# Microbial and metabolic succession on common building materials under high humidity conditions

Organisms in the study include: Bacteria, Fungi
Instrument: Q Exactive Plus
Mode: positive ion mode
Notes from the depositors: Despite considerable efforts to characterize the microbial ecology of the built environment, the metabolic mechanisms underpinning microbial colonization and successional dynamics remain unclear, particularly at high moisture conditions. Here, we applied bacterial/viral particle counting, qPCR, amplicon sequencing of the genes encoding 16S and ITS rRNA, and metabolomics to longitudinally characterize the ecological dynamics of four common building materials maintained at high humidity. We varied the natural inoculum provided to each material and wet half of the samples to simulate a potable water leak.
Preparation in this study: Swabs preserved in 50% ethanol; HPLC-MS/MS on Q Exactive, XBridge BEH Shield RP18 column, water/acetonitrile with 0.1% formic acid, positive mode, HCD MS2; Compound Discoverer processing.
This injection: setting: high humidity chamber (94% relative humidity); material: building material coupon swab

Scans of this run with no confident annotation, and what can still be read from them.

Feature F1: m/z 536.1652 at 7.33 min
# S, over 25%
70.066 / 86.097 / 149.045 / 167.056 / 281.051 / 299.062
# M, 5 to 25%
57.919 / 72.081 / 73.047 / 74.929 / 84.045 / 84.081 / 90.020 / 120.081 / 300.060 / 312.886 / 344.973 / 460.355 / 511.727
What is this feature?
Low-mass fragments fit 120.081 C8H10N+, 86.097 C5H12N+, 84.081 C5H10N+, 84.045 C4H6NO+, 72.081 C4H10N+, 70.066 C4H8N+. Often a marker: 86.097 (leucine or isoleucine immonium), 70.066 (proline immonium); isomers are possible.

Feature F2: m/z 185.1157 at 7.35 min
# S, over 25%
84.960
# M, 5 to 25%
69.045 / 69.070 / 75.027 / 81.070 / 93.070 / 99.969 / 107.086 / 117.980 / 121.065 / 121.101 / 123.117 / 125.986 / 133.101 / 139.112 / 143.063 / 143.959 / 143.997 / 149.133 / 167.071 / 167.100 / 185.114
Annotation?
Ion formula probably C10H17O3+. This scan alone may not settle the call. Some main peaks are unassigned, so the spectrum may be mixed.

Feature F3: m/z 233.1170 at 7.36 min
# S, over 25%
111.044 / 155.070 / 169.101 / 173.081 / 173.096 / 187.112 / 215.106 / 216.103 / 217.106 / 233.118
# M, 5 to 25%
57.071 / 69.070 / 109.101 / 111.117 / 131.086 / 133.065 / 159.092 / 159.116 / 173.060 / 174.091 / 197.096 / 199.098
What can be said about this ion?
Mass differences fit H2O to 215.106, CH2O2 to 187.112, C2H4O2 to 173.096, C6H6 to 155.070. Fragment formulas: 215.106 C14H15O2+, 187.112 C13H15O+, 173.096 C12H13O+. Ion formula C14H17O3+; adduct and structure open. Estimated probability 0.94.

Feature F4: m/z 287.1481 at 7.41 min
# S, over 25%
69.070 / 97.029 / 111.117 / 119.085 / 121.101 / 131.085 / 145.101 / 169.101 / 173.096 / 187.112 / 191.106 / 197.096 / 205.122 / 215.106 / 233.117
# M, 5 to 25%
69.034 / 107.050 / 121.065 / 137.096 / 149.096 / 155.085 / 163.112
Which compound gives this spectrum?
Mass differences fit 3 H2O to 233.117, C6H8O6 to 111.117. C14H23O6+; most likely C14H22O6 as [M+H]+. No structure assigned. Estimated probability 0.87.

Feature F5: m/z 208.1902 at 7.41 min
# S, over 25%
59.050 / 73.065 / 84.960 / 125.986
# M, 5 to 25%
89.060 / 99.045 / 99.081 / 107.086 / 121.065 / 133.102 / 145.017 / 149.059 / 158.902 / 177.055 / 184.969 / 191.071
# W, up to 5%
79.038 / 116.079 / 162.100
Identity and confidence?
Ion formula probably C10H26NO3+. This scan alone may not settle the call. Some main peaks are unassigned, so the spectrum may be mixed.

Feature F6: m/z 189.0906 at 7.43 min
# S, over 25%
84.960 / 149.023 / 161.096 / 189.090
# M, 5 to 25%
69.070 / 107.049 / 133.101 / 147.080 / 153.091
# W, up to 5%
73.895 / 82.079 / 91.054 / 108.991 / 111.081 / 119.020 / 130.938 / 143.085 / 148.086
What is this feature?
Mass differences fit CO to 161.096. Ion formula probably C12H13O2+. Some main peaks are unassigned, so the spectrum may be mixed.

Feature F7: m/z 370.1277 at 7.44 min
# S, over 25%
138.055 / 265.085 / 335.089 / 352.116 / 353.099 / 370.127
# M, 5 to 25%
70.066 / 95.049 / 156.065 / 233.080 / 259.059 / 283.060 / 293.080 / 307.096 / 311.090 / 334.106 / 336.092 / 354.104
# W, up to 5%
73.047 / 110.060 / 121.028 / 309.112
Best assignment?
Ion formula probably C20H20NO6+.

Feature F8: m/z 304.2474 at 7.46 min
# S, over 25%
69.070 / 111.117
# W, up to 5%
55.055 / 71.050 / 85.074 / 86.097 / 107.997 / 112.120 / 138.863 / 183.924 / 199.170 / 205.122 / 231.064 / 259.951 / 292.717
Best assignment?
Assigned ions: 111.117 C8H15+, 69.070 C5H9+. Likely 2,2,4-Trimethyl-1,3-pentadienol diisobutyrate, CC(C)C(=O)OCC(C)(C)C(OC(=O)C(C)C)C(C)C (C16H30O4, [M+NH4]+). Class: Carboxylic acids and derivatives. Estimated probability 0.75.
Candidates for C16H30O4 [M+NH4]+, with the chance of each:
  75% 2,2,4-Trimethyl-1,3-pentadienol diisobutyrate, CC(C)C(=O)OCC(C)(C)C(OC(=O)C(C)C)C(C)C
  25% other

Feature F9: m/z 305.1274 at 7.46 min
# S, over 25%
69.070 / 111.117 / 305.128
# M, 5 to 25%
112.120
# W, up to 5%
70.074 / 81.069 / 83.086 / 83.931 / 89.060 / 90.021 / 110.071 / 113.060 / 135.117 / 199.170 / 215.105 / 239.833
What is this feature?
Low-mass fragments fit 111.117 C8H15+, 69.070 C5H9+.

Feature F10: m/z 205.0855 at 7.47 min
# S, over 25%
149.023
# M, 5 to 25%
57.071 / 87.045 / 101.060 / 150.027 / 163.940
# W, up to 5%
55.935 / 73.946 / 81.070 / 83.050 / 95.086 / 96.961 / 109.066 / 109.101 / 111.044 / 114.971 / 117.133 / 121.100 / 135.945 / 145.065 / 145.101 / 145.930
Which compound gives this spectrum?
Mass differences fit C4H8 to 149.023. Tentatively Monobutyl phthalate, CCCCOC(=O)c1ccccc1C(=O)O (C12H14O4, [M+H-H2O]+). Estimated probability 0.65.
Candidates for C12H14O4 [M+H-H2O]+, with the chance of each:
  65% Monobutyl phthalate, CCCCOC(=O)c1ccccc1C(=O)O
  35% other

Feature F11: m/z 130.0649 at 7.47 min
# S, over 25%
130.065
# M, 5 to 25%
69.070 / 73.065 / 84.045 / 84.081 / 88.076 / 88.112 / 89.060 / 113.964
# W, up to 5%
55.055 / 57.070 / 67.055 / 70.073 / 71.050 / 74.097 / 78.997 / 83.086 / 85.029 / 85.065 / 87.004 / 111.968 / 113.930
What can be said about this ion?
Low-mass fragments fit 85.029 C4H5O2+, 73.065 C4H9O+, 71.050 C4H7O+, 69.070 C5H9+, 67.055 C5H7+, 57.070 C4H9+, 55.055 C4H7+.

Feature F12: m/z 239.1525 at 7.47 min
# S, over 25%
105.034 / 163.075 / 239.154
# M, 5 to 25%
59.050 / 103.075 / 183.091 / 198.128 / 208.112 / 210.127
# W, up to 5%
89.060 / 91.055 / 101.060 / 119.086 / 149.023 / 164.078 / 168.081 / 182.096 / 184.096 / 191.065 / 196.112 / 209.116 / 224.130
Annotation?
Mass differences fit CH5N to 208.112, C4H8 to 183.091. Ion formula probably C16H19N2+.

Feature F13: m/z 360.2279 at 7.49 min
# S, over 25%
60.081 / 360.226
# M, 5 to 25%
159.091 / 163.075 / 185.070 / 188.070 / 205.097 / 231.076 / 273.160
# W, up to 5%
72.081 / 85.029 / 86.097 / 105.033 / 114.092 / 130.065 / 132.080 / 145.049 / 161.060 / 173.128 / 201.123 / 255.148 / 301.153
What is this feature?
C20H30N3O3+; most likely C20H30N3O3 as [M]+. No structure assigned. Class: Carboxylic acids and derivatives. Estimated probability 0.72.

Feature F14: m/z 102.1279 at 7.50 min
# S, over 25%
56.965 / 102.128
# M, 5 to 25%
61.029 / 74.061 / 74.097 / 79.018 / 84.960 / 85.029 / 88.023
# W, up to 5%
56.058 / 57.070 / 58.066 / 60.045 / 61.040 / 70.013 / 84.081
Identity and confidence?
Mass differences fit C2H4 to 74.097. Ion formula probably C6H16N+.

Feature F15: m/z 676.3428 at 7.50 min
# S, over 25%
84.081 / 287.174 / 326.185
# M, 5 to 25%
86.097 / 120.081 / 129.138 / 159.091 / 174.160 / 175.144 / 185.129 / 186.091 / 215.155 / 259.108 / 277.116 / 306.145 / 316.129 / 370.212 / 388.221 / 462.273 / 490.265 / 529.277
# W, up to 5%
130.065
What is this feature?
Ion formula probably C35H46N7O7+. Estimated probability 0.51.

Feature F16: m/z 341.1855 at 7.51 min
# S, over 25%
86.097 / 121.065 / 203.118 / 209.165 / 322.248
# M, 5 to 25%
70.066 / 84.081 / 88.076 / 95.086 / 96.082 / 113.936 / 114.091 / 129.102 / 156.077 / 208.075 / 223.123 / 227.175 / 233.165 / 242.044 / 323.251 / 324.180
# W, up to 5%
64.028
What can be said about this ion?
Ion formula probably C20H25N2O3+. Estimated probability 0.65.

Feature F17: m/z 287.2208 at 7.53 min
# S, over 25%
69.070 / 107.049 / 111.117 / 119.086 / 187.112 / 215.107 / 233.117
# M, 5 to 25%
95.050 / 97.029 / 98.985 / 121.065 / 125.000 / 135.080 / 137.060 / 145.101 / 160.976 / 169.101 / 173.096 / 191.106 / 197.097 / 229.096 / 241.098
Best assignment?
Tentatively 2,2,4-Trimethyl-1,3-pentadienol diisobutyrate, CC(C)C(=O)OCC(C)(C)C(OC(=O)C(C)C)C(C)C (C16H30O4, [M+H]+). Estimated probability 0.58.
Candidates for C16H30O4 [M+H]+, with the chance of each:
  58% 2,2,4-Trimethyl-1,3-pentadienol diisobutyrate, CC(C)C(=O)OCC(C)(C)C(OC(=O)C(C)C)C(C)C
  3% 2,4,4-trimethylpentane-1,3-diyl bis(2-methylpropanoate), CC(C)C(=O)OCC(C)C(OC(=O)C(C)C)C(C)(C)C
  39% other

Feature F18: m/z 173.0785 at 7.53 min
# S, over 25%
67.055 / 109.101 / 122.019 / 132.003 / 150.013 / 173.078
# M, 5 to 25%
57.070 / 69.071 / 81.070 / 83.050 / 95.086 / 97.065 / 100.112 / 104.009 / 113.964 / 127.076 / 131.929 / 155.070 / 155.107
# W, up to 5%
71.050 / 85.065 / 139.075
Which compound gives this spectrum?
Ion formula probably C6H14NaO4+. This spectrum alone may not be enough to confirm it. Some main peaks are unassigned, so the spectrum may be mixed.

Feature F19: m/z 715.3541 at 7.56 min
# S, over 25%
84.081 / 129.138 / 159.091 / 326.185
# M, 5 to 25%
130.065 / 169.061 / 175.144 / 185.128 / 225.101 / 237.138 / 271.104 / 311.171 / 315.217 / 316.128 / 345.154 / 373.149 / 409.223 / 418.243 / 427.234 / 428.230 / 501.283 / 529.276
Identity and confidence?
Ion formula probably C37H47N8O7+. Estimated probability 0.63.

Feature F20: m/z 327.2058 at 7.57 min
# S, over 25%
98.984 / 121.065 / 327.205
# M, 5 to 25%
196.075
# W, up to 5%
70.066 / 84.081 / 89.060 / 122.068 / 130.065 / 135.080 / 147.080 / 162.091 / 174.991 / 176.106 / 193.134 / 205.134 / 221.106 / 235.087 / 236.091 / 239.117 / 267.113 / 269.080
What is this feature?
Assigned ions: 196.075 C13H10NO+, 147.080 C10H11O+, 121.065 C8H9O+. Ion formula probably C20H27N2O2+. Estimated probability 0.67.
Candidates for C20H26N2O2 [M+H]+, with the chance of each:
  16% COc1ccc(CC2CNC(Cc3ccc(OC)cc3)CN2)cc1 (in silico)
  84% other

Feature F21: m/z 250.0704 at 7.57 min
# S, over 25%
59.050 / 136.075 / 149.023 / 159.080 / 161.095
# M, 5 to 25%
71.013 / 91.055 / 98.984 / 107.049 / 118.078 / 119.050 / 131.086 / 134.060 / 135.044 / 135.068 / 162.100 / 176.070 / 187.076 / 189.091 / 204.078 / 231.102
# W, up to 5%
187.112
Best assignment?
Ion formula probably C12H12NO5+. Estimated probability 0.63.

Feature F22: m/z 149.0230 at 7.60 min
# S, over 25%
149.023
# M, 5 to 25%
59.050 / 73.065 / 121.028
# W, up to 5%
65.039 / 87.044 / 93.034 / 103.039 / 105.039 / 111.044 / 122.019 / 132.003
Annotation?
Mass differences fit CO to 121.028. Ion formula C8H5O3+; adduct and structure open. This scan alone may not settle the call.
